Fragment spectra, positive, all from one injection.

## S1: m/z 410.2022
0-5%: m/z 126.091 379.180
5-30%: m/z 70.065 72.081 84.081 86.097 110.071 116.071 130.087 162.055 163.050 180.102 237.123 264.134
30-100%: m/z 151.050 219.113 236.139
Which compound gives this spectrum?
Precursor loses C12H20O10 to 86.097. Low-mass fragments fit 116.071 C5H10NO2+, 86.097 C5H12N+, 84.081 C5H10N+, 72.081 C4H10N+, 70.065 C4H8N+. Elutes at 2.5 min.

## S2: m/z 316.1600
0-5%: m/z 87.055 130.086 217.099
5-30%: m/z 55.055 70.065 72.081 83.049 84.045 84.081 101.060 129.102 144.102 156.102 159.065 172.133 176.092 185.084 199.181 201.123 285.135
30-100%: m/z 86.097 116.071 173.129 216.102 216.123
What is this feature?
Low-mass fragments fit 116.071 C5H10NO2+, 86.097 C5H12N+, 84.081 C5H10N+, 84.045 C4H6NO+, 72.081 C4H10N+, 70.065 C4H8N+, 55.055 C4H7+. Elutes at 1.6 min.

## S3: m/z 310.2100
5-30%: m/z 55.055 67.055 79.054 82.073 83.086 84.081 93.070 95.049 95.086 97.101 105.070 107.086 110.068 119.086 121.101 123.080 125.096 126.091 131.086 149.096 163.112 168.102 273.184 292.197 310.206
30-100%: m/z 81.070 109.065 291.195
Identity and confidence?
Low-mass fragments fit 107.086 C8H11+, 105.070 C8H9+, 97.101 C7H13+, 95.086 C7H11+, 93.070 C7H9+, 84.081 C5H10N+, 83.086 C6H11+, 81.070 C6H9+, 79.054 C6H7+, 67.055 C5H7+, 55.055 C4H7+. Elutes at 2.6 min.

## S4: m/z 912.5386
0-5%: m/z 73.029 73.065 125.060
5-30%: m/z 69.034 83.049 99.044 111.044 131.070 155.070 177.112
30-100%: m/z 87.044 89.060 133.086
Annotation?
Low-mass fragments fit 89.060 C4H9O2+, 87.044 C4H7O2+, 69.034 C4H5O+. Elutes at 2.8 min.

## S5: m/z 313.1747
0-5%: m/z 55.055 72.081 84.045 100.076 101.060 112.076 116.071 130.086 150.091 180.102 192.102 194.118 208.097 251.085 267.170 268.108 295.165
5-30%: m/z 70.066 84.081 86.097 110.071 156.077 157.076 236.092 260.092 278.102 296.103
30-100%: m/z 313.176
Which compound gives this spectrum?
Precursor loses H2O to 295.165, CH2O2 to 267.170. Low-mass fragments fit 157.076 C10H9N2+, 116.071 C5H10NO2+, 86.097 C5H12N+, 84.081 C5H10N+, 84.045 C4H6NO+, 72.081 C4H10N+, 70.066 C4H8N+, 55.055 C4H7+. Candidate ion formulas, none certain: C15H25N2O5+ 0.41. Elutes at 1.6 min.

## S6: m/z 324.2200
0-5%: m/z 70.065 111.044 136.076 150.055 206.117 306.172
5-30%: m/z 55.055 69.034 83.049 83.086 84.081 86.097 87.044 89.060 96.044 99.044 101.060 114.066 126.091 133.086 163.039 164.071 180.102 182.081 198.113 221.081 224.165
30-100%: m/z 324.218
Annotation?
Low-mass fragments fit 89.060 C4H9O2+, 87.044 C4H7O2+, 86.097 C5H12N+, 84.081 C5H10N+, 83.086 C6H11+, 70.065 C4H8N+, 69.034 C4H5O+, 55.055 C4H7+. Elutes at 2.5 min.

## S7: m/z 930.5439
0-5%: m/z 113.060 [C6H9O2+] 131.070 [C6H11O3+]
5-30%: m/z 73.029 [C3H5O2+] 87.044 [C4H7O2+] 95.049 [C6H7O+] 99.044 [C5H7O2+] 111.044 [C6H7O2+] 137.060 [C8H9O2+] 155.070 [C8H11O3+] 177.112 [C8H17O4+] 199.097 [C10H15O4+] 243.123 [C12H19O5+] 287.149 [C14H23O6+] 331.175 [C16H27O7+]
30-100%: m/z 89.060 [C4H9O2+] 133.086
Annotation?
C40H84NO22+; most likely C20H40O11 as [2M+NH4]+. No structure assigned. This ion alone may not settle the call. (p = 0.79). Elutes at 2.6 min.

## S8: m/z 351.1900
0-5%: m/z 129.102 [C6H13N2O+] 164.070 [C9H10NO2+ (C9H17NO3 lost)] 194.117 [C11H16NO2+ (C7H11NO3 lost)]
5-30%: m/z 55.055 [C4H7+] 70.066 [C4H8N+] 72.081 [C4H10N+] 101.060 [C5H9O2+] 110.071 116.071 [C5H10NO2+] 120.081 [C8H10N+] 124.075 [C7H10NO+] 128.071 [C6H10NO2+] 130.086 [C6H12NO2+] 136.076 [C8H10NO+] 152.071 [C8H10NO2+ (C10H17NO3 lost)] 156.077 168.066 [C8H10NO3+ (C10H17NO2 lost)] 180.102 [C10H14NO2+ (C8H13NO3 lost)] 193.097 [C10H13N2O2+ (C8H14O3 lost)] 207.113 [C11H15N2O2+ (C7H12O3 lost)] 233.129 [C13H17N2O2+ (C5H10O3 lost)] 233.165 [C14H21N2O+ (C4H6O4 lost)] 333.143
30-100%: m/z 84.081 [C5H10N+] 86.097 [C5H12N+] 170.081 [C8H12NO3+ (C10H15NO2 lost)] 182.081 [C9H12NO3+ (C9H15NO2 lost)] 351.192 [C18H27N2O5+ (precursor)]
Which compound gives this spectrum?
C18H27N2O5+; most likely C18H26N2O5 as [M+H]+. No structure assigned. (p = 0.75). Elutes at 2.1 min.

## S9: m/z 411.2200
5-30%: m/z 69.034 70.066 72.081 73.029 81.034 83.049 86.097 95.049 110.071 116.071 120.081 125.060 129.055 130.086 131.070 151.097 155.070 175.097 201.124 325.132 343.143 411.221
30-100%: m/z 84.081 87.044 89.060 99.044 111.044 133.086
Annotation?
Low-mass fragments fit 120.081 C8H10N+, 116.071 C5H10NO2+, 89.060 C4H9O2+, 87.044 C4H7O2+, 86.097 C5H12N+, 84.081 C5H10N+, 73.029 C3H5O2+, 72.081 C4H10N+, 70.066 C4H8N+, 69.034 C4H5O+. Elutes at 2.0 min.

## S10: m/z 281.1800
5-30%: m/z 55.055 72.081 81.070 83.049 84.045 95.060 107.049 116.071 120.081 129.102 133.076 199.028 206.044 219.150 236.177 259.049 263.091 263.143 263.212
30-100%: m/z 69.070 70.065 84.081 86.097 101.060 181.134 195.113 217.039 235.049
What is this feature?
Low-mass fragments fit 133.076 C8H9N2+, 120.081 C8H10N+, 116.071 C5H10NO2+, 95.060 C5H7N2+, 86.097 C5H12N+, 84.081 C5H10N+, 81.070 C6H9+, 72.081 C4H10N+, 70.065 C4H8N+, 69.070 C5H9+, 55.055 C4H7+. Elutes at 1.8 min.

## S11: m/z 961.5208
0-5%: m/z 72.081 [C4H10N+] 86.096 [C5H12N+] 156.077 [C6H10N3O2+] 168.102 [C9H14NO2+] 177.113 181.106 225.134 717.544 820.159 889.703 927.089
5-30%: m/z 70.066 [C4H8N+] 73.029 [C3H5O2+] 84.081 [C5H10N+] 87.044 [C4H7O2+] 111.044 [C6H7O2+] 116.071 [C5H10NO2+] 130.086 [C6H12NO2+] 134.089 166.087 [C9H12NO2+] 305.185 961.520 [C53H69N8O9+ (precursor)]
30-100%: m/z 89.060 133.086 180.102 [C10H14NO2+]
What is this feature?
Best ion formula, uncertain: C53H69N8O9+. (p = 0.57). Elutes at 2.8 min.

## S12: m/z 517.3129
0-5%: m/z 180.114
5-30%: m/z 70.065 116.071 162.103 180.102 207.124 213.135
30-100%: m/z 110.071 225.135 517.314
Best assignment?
Low-mass fragments fit 116.071 C5H10NO2+, 70.065 C4H8N+. Elutes at 2.8 min.

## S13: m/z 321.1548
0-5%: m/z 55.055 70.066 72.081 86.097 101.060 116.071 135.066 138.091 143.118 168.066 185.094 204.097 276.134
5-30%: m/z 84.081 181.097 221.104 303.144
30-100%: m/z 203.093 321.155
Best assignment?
Precursor loses H2O to 303.144. Candidate ion formulas, none certain: C15H21N4O4+ 0.68. If right, neutral C15H20N4O4, [M+H]+. If C15H21N4O4+: fragments: 303.144 C15H19N4O3+, 276.134 C14H18N3O3+, 221.104 C10H13N4O2+, 203.093 C10H11N4O+, 181.097 C9H13N2O2+, 168.066 C8H10NO3+, 143.118 C7H15N2O+, 138.091 C8H12NO+, 135.066 C6H7N4+, 116.071 C5H10NO2+, 101.060 C5H9O2+, 86.097 C5H12N+, 84.081 C5H10N+, 72.081 C4H10N+, 70.066 C4H8N+, 55.055 C4H7+. Elutes at 1.9 min.

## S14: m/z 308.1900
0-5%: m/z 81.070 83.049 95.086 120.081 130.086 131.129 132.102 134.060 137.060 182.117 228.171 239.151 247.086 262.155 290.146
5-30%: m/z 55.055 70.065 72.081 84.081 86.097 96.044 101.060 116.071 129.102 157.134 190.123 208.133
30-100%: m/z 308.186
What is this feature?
Low-mass fragments fit 131.129 C5H15N4+, 120.081 C8H10N+, 116.071 C5H10NO2+, 95.086 C7H11+, 86.097 C5H12N+, 84.081 C5H10N+, 81.070 C6H9+, 72.081 C4H10N+, 70.065 C4H8N+, 55.055 C4H7+. Elutes at 2.2 min.

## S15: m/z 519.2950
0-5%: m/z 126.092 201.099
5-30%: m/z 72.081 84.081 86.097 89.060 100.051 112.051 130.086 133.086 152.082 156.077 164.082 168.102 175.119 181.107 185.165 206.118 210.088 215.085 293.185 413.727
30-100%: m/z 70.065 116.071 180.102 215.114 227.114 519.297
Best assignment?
Low-mass fragments fit 116.071 C5H10NO2+, 89.060 C4H9O2+, 86.097 C5H12N+, 84.081 C5H10N+, 72.081 C4H10N+, 70.065 C4H8N+. Elutes at 2.6 min.

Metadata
Instrument: Q Exactive
Sample metadata: method: C18 positive ESI, Q Exactive; run type: blank
Data set: Amerindians UrbanizationGradient
Tags: feces, urine, skin, urban
Repository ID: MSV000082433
